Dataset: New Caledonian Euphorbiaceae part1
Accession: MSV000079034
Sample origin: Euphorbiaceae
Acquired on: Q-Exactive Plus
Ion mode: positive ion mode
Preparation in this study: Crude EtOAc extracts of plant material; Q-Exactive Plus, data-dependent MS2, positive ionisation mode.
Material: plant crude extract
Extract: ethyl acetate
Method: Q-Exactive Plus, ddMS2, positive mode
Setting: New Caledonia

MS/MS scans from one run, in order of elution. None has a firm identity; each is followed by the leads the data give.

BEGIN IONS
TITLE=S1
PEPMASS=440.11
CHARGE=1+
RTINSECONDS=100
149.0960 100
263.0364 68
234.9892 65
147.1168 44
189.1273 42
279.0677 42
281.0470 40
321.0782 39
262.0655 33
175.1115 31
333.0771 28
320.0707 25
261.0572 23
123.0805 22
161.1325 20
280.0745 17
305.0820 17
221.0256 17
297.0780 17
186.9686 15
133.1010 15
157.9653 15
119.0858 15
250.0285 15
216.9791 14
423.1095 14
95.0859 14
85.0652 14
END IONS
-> Probably not a sample metabolite as such: iron adduct ion, FeC16H31NO7Cl+.

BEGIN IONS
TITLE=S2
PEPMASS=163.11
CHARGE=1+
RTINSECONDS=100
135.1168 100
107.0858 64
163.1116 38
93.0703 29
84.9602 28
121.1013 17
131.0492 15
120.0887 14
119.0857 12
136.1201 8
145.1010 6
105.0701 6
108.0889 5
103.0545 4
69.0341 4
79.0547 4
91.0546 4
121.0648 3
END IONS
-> Fragments with one fitting formula: 119.0857 C9H11+, 107.0858 C8H11+, 93.0703 C7H9+.

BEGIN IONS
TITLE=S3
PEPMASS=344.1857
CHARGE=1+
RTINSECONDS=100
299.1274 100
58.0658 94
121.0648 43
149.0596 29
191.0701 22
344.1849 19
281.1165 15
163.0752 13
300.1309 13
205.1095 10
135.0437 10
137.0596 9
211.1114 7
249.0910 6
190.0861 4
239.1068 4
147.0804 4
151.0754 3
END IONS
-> Fragments with one fitting formula: 121.0648 C8H9O+.

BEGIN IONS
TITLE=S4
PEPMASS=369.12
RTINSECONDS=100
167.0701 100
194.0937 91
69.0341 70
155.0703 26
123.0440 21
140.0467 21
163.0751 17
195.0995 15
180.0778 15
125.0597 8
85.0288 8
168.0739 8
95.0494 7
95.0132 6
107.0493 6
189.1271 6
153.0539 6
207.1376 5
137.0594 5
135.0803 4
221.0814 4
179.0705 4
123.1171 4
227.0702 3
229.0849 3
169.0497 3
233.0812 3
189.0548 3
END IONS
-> Fragments with one fitting formula: 155.0703 C8H11O3+, 123.0440 C7H7O2+, 69.0341 C4H5O+.

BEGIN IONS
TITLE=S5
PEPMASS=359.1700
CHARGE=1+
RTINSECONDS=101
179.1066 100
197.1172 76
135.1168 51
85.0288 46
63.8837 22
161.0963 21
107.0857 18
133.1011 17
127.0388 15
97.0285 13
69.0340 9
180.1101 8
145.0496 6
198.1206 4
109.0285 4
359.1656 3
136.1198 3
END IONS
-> Fragments with one fitting formula: 127.0388 C6H7O3+, 107.0857 C8H11+, 85.0288 C4H5O2+.

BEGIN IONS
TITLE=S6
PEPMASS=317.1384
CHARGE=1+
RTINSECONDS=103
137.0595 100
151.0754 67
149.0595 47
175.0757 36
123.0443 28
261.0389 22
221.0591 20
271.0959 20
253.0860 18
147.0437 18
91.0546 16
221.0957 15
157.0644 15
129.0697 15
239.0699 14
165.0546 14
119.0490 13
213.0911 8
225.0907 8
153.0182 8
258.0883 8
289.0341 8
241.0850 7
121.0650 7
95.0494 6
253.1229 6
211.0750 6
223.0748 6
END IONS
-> Fragments with one fitting formula: 129.0697 C10H9+, 123.0443 C7H7O2+, 91.0546 C7H7+.

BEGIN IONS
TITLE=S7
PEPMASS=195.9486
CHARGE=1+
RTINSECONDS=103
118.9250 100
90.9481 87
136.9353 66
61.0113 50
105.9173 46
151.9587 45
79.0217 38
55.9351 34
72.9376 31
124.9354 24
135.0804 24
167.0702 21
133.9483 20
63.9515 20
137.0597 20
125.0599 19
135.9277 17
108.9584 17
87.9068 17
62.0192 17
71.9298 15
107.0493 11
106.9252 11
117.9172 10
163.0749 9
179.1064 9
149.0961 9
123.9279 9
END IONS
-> Reads as inorganic or metal-containing ion.

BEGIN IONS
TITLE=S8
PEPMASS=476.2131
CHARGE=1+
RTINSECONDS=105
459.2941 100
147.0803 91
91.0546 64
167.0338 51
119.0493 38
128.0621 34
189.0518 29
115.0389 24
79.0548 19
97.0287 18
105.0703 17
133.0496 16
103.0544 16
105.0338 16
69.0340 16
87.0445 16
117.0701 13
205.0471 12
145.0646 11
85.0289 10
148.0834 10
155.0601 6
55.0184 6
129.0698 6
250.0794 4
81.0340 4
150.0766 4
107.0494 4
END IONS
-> Fragments with one fitting formula: 115.0389 C5H7O3+, 91.0546 C7H7+, 79.0548 C6H7+.

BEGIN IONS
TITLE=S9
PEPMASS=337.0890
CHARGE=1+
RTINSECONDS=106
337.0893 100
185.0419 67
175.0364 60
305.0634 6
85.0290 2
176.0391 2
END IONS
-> Unknown.

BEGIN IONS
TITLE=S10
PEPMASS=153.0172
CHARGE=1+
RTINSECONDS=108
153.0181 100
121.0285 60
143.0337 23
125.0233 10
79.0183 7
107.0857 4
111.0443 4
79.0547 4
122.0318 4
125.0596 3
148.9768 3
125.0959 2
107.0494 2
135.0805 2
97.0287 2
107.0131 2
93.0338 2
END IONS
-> Fragments with one fitting formula: 125.0233 C6H5O3+, 79.0183 C5H3O+.

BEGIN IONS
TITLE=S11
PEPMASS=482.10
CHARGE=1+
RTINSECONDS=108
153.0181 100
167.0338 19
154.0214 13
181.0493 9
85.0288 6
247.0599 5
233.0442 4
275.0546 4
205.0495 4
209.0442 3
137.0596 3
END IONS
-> Probably not a sample metabolite as such: calcium adduct ion, CaC16H28NO11S+.

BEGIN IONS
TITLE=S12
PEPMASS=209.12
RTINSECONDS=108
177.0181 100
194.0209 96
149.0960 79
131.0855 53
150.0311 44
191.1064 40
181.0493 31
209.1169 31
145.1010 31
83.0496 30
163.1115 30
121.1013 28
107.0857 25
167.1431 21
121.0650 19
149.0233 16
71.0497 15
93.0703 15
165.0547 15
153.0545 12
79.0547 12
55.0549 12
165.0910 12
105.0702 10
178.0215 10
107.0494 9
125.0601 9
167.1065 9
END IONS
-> No annotation.

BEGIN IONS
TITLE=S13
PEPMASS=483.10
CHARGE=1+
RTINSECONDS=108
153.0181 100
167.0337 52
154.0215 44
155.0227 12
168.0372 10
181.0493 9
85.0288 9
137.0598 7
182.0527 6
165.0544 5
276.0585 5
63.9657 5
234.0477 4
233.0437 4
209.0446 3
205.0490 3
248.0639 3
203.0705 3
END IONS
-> Fragments with one fitting formula: 137.0598 C8H9O2+, 85.0288 C4H5O2+.

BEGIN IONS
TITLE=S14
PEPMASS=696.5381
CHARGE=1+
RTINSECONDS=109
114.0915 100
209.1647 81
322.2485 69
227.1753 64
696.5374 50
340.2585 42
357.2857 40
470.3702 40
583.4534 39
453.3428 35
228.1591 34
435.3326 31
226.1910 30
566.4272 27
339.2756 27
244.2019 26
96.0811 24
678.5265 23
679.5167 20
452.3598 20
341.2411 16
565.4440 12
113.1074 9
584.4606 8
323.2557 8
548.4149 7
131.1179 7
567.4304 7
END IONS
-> Fragments with one fitting formula: 114.0915 C6H12NO+, 113.1074 C6H13N2+, 96.0811 C6H10N+.

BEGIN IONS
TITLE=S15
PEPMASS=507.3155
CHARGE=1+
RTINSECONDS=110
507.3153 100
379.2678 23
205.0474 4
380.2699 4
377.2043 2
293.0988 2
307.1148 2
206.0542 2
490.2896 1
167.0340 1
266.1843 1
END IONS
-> Unknown.

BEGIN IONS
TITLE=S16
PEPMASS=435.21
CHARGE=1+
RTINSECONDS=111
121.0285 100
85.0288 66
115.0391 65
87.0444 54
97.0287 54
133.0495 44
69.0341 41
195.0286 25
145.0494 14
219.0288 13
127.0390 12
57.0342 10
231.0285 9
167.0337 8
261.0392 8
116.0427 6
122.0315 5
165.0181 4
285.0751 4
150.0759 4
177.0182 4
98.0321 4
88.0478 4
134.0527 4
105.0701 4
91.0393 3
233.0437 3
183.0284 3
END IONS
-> Fragments with one fitting formula: 115.0391 C5H7O3+, 87.0444 C4H7O2+, 85.0288 C4H5O2+.

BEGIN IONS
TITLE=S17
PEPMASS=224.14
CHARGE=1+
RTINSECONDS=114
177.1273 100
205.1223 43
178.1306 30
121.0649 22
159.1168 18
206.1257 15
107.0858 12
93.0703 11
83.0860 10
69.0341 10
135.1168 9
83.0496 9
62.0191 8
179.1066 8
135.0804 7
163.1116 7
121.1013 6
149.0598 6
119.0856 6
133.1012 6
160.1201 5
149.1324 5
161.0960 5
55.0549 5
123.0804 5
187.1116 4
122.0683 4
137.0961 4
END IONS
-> Fragments with one fitting formula: 159.1168 C12H15+, 121.0649 C8H9O+, 107.0858 C8H11+.

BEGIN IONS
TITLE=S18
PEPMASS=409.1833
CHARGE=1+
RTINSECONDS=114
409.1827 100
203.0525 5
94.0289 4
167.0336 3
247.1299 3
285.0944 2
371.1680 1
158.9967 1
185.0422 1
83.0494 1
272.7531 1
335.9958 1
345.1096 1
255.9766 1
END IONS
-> Fragments with one fitting formula: 94.0289 C5H4NO+, 83.0494 C5H7O+.

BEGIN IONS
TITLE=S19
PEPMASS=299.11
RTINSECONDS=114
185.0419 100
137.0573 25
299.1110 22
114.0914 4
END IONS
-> Not annotated.
